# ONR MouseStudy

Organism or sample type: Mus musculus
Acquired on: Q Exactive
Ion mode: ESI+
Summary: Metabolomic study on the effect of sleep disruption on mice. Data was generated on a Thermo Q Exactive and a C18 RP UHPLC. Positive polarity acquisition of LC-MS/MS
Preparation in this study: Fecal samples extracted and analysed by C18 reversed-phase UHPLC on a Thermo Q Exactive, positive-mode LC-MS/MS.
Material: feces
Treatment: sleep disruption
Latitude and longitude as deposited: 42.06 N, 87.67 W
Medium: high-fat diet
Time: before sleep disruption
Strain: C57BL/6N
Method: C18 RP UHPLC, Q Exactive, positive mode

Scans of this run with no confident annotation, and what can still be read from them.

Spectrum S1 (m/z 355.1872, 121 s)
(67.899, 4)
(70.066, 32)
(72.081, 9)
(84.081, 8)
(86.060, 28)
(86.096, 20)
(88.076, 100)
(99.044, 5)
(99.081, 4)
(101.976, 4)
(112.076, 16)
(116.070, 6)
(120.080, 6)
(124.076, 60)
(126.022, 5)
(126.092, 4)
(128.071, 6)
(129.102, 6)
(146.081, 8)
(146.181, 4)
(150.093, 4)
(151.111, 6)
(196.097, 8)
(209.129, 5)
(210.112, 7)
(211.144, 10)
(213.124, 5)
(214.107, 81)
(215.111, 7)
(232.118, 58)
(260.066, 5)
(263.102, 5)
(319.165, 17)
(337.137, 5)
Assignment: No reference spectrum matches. Ranked ion formulas (unconfirmed): C17H27N2O6+ 0.15. Precursor loses 2 H2O to 319.165. Small ions: 146.081 C6H12NO3+, 120.080 C8H10N+, 116.070 C5H10NO2+, 88.076 C4H10NO+, 86.096 C5H12N+, 86.060 C4H8NO+, 84.081 C5H10N+, 72.081 C4H10N+, 70.066 C4H8N+. Possible markers: 86.096 (leucine or isoleucine immonium), 70.066 (proline immonium).

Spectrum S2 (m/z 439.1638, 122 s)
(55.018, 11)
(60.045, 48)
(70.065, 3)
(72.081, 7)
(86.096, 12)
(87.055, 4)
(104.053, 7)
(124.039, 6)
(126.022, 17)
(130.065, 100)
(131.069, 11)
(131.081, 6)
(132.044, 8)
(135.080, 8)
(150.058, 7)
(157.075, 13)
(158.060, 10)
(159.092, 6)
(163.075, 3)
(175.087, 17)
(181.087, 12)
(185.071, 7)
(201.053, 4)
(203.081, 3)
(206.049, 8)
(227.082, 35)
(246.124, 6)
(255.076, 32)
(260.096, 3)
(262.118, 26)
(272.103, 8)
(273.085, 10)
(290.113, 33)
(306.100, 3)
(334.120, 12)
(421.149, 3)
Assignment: C19H27N4O6S+; most likely C19H26N4O6S as [M+H]+. No structure assigned. This scan alone may not settle the call.
Candidates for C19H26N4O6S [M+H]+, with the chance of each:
  CSCCC(NC(=O)C(CC1(O)C=Nc2ccccc21)NC(=O)C(N)CO)C(=O)O (in silico) (10%)
  other (90%)
Peaks:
  290.113: C14H16N3O4+
  272.103: C14H14N3O3+
  262.118: C13H16N3O3+
  246.124: C13H16N3O2+
  206.049: C7H12NO4S+
  181.087: C10H13O3+
  175.087: C10H11N2O+
  159.092: C10H11N2+
  158.060: C10H8NO+
  157.075: C10H9N2+
  150.058: C5H12NO2S+
  135.080: C9H11O+
  132.044: C8H6NO+
  131.081: C5H11N2O2+
  130.065: C9H8N+
  126.022: C2H8NO3S+
  124.039: C6H6NO2+
  104.053: C4H10NS+
  86.096: C5H12N+
  72.081: C4H10N+
  60.045: C2H6NO+
  55.018: C3H3O+

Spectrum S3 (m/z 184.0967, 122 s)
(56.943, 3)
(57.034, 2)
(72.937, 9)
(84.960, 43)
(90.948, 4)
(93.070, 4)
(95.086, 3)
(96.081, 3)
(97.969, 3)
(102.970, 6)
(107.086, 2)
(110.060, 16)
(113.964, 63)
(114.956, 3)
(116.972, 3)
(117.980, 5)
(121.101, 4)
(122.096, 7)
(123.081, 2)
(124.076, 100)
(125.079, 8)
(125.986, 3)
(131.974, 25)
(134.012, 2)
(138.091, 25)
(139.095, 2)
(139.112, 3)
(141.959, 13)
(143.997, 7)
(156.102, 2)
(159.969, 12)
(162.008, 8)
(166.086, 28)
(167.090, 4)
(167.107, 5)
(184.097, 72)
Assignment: C9H14NO3+; most likely C9H13NO3 as [M+H]+. No structure assigned. This scan alone may not settle the call.
Candidates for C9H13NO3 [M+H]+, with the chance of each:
  CC1(C)OC(=O)C2C(=O)NCCC21 (6%)
  O=C(O)CC12CCCN1C(=O)CC2 (in silico) (4%)
  other (90%)
Peaks:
  184.097: precursor
  166.086: C9H12NO2+ (H2O lost)
  138.091: C8H12NO+ (CH2O2 lost)
  124.076: C7H10NO+ (C2H4O2 lost)
  122.096: C8H12N+ (CH2O3 lost)
  110.060: C6H8NO+ (C3H6O2 lost)
  93.070: C7H9+ (C2H5NO3 lost)

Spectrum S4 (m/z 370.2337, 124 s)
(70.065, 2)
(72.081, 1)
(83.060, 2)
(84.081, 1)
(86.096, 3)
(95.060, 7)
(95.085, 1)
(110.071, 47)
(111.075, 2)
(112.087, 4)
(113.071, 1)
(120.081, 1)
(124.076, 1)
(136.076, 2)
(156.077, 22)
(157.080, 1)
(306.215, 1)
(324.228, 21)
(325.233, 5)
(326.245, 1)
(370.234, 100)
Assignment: Ion formula probably C18H32N3O5+. Likely class: Carboxylic acids and derivatives.
Peaks:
  370.234: precursor
  324.228: C17H30N3O3+ (CH2O2 lost)
  156.077: C6H10N3O2+
  136.076: C8H10NO+
  112.087: C5H10N3+
  110.071: C5H8N3+
  95.060: C5H7N2+
  86.096: C5H12N+

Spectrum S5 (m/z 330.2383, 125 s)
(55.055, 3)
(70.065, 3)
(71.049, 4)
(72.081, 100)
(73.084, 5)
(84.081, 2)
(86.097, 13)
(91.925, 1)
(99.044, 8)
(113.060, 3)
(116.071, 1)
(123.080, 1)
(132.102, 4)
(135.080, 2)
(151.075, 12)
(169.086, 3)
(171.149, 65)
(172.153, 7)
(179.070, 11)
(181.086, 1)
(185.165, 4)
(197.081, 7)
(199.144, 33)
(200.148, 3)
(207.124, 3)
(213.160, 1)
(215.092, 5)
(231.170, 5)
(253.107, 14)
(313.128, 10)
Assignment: C16H32N3O4+; most likely C16H31N3O4 as [M+H]+. No structure assigned.
Candidates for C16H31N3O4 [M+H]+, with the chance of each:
  Val-Val-Leu, CC(C)CC(NC(=O)C(NC(=O)C(N)C(C)C)C(C)C)C(=O)O (29%)
  Val-Val-Ile, CCC(C)C(NC(=O)C(NC(=O)C(N)C(C)C)C(C)C)C(=O)O (18%)
  other (53%)
Peaks:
  231.170: C11H23N2O3+ (C5H9NO lost)
  199.144: C10H19N2O2+
  179.070: C10H11O3+
  171.149: C9H19N2O+
  151.075: C9H11O2+
  99.044: C5H7O2+
  86.097: C5H12N+
  72.081: C4H10N+

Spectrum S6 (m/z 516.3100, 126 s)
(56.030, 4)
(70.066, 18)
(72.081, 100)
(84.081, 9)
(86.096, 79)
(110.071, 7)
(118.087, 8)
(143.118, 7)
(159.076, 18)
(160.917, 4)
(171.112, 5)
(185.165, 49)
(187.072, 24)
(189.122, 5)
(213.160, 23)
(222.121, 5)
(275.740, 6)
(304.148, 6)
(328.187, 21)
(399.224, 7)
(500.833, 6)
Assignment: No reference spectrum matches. No formula scored well. Small ions: 159.076 C6H11N2O3+, 118.087 C5H12NO2+, 86.096 C5H12N+, 84.081 C5H10N+, 72.081 C4H10N+, 70.066 C4H8N+. Possible markers: 86.096 (leucine or isoleucine immonium), 70.066 (proline immonium).

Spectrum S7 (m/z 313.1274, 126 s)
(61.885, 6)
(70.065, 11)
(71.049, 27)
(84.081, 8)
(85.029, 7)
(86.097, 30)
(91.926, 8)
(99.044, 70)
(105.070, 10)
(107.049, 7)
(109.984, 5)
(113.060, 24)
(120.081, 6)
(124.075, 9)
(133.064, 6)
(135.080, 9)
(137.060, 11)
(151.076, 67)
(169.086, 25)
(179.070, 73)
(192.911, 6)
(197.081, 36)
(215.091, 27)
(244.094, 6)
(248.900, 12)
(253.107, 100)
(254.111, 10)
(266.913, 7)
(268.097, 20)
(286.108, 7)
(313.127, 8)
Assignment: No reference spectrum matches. No formula scored well. Precursor loses C2H4O2 to 253.107, C6H10O5 to 151.076. Small ions: 120.081 C8H10N+, 105.070 C8H9+, 86.097 C5H12N+, 85.029 C4H5O2+, 84.081 C5H10N+, 70.065 C4H8N+. Possible markers: 86.097 (leucine or isoleucine immonium).

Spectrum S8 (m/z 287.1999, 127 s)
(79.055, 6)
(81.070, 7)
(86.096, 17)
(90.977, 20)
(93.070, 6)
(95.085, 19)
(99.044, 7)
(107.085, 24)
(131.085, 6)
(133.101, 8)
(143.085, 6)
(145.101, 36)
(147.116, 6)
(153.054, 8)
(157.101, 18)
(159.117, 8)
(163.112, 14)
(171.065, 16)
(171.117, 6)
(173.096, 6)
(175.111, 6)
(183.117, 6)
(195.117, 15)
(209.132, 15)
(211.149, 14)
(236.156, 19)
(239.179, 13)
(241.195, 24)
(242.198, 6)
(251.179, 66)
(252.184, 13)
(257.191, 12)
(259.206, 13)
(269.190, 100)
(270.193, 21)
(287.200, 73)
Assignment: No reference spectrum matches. No formula scored well. Precursor loses H2O to 269.190, CO to 259.206, 2 H2O to 251.179, CH2O2 to 241.195. Small ions: 171.117 C13H15+, 159.117 C12H15+, 157.101 C12H13+, 147.116 C11H15+, 145.101 C11H13+, 143.085 C11H11+, 133.101 C10H13+, 131.085 C10H11+, 107.085 C8H11+, 95.085 C7H11+, 93.070 C7H9+, 86.096 C5H12N+, 81.070 C6H9+, 79.055 C6H7+. Possible markers: 86.096 (leucine or isoleucine immonium).

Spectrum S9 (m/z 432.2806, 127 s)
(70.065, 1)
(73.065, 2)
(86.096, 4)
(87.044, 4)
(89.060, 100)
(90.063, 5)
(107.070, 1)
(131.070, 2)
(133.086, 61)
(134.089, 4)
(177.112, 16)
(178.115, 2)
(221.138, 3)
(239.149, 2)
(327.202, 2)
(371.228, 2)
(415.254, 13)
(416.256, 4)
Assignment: Likely Nonaethylene glycol, OCCOCCOCCOCCOCCOCCOCCOCCOCCO (C18H38O10, [M+NH4]+). Likely class: Organooxygen compounds.
Candidates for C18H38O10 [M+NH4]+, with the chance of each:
  Nonaethylene glycol, OCCOCCOCCOCCOCCOCCOCCOCCOCCO (88%)
  other (12%)
Peaks:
  415.254: C18H39O10+ (NH3 lost)
  177.112: C8H17O4+ from *CCOCCOCCOCCO
  133.086: C6H13O3+ from *CCOCCOCCO
  89.060: C4H9O2+ from *CCOCCO
  87.044: C4H7O2+

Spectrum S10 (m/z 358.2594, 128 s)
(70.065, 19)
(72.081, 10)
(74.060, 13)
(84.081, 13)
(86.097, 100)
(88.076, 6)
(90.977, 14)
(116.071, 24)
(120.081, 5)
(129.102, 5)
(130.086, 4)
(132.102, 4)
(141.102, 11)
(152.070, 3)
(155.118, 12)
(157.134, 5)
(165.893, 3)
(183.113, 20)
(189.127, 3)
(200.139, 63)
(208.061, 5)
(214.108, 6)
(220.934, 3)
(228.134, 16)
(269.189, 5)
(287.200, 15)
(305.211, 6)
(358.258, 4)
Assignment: Ion formula probably C19H36NO5+. This scan alone may not settle the call.
Peaks:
  358.258: precursor
  305.211: C19H29O3+ (2 H2O + NH3 lost)
  287.200: C19H27O2+ (H9NO3 lost)
  269.189: C19H25O+ (H11NO4 lost)
  214.108: C10H16NO4+
  132.102: C6H14NO2+
  120.081: C8H10N+
  116.071: C5H10NO2+
  88.076: C4H10NO+
  86.097: C5H12N+
  84.081: C5H10N+
  74.060: C3H8NO+
  72.081: C4H10N+
  70.065: C4H8N+

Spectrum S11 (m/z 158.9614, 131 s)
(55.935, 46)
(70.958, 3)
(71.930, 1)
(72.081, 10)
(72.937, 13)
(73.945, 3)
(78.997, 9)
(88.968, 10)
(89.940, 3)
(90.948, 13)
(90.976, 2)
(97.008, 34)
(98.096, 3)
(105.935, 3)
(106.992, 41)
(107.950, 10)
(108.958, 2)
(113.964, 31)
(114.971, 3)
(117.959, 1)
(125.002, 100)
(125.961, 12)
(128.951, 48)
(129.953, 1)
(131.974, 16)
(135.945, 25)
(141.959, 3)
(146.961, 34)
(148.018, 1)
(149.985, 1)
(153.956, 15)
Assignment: Reads as inorganic or metal-containing ion.

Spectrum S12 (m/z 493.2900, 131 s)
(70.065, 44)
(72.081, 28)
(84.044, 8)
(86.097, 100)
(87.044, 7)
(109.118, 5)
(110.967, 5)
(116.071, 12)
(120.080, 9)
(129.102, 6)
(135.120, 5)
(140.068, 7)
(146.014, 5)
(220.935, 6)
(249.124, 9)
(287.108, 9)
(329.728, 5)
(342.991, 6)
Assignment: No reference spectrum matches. Ranked ion formulas (unconfirmed): C26H41N2O7+ 0.30. Small ions: 120.080 C8H10N+, 116.071 C5H10NO2+, 87.044 C4H7O2+, 86.097 C5H12N+, 84.044 C4H6NO+, 72.081 C4H10N+, 70.065 C4H8N+. Possible markers: 86.097 (leucine or isoleucine immonium), 70.065 (proline immonium).

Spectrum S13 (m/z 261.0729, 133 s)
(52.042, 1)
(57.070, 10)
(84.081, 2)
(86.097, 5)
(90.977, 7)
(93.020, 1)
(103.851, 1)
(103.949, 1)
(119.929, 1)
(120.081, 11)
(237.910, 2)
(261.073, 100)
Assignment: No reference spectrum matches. No formula scored well. Small ions: 86.097 C5H12N+, 84.081 C5H10N+, 57.070 C4H9+. Possible markers: 86.097 (leucine or isoleucine immonium), 84.081 (lysine or pipecolate immonium).

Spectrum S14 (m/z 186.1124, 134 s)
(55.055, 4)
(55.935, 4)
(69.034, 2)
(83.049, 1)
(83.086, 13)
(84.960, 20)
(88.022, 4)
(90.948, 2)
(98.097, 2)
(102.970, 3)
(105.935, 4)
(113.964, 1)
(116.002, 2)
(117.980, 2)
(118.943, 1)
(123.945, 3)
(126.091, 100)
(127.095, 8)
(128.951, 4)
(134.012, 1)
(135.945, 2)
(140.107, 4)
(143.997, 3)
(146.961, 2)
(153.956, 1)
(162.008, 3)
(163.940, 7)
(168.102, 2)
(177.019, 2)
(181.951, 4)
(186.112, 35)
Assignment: C9H16NO3+; most likely C9H15NO3 as [M+H]+. No structure assigned. This scan alone may not settle the call.
Peaks:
  186.112: precursor
  140.107: C8H14NO+ (CH2O2 lost)
  126.091: C7H12NO+ (C2H4O2 lost)
  83.086: C6H11+
  55.055: C4H7+

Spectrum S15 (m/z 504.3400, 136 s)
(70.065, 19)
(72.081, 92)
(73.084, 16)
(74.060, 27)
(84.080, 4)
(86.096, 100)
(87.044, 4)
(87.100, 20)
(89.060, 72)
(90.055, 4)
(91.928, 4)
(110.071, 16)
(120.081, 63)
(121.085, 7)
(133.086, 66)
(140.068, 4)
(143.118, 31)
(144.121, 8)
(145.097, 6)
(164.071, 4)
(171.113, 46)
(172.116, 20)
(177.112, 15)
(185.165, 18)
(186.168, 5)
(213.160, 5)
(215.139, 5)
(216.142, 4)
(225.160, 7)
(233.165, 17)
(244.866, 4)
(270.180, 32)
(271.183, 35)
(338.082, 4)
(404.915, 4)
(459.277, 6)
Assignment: Ion formula probably C22H50NO11+. Likely class: Organooxygen compounds. This scan alone may not settle the call.
Peaks:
  459.277: C20H43O11+ (C2H7N lost)
  177.112: C8H17O4+
  164.071: C9H10NO2+
  133.086: C6H13O3+
  89.060: C4H9O2+
  87.044: C4H7O2+

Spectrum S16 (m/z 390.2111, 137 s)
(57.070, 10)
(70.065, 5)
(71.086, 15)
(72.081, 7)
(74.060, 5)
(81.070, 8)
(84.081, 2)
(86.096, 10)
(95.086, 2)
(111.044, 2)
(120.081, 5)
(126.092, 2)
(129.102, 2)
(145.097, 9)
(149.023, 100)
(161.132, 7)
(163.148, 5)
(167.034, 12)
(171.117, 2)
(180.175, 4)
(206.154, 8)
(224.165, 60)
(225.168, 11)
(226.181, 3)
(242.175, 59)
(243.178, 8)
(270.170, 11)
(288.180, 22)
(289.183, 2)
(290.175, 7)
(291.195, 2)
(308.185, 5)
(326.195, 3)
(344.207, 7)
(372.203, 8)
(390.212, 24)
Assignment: Ion formula probably C18H32NO8+. The call may need more than this one scan.
Peaks:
  390.212: precursor
  372.203: C18H30NO7+ (H2O lost)
  344.207: C17H30NO6+ (CH2O2 lost)
  308.185: C17H26NO4+ (CH6O4 lost)
  290.175: C17H24NO3+
  288.180: C14H26NO5+
  270.170: C14H24NO4+
  242.175: C13H24NO3+
  224.165: C13H22NO2+
  206.154: C13H20NO+
  180.175: C12H22N+
  167.034: C8H7O4+
  163.148: C12H19+
  161.132: C12H17+
  149.023: C8H5O3+
  120.081: C8H10N+
  86.096: C5H12N+
  81.070: C6H9+
  74.060: C3H8NO+
  72.081: C4H10N+
  71.086: C5H11+
  70.065: C4H8N+
  57.070: C4H9+
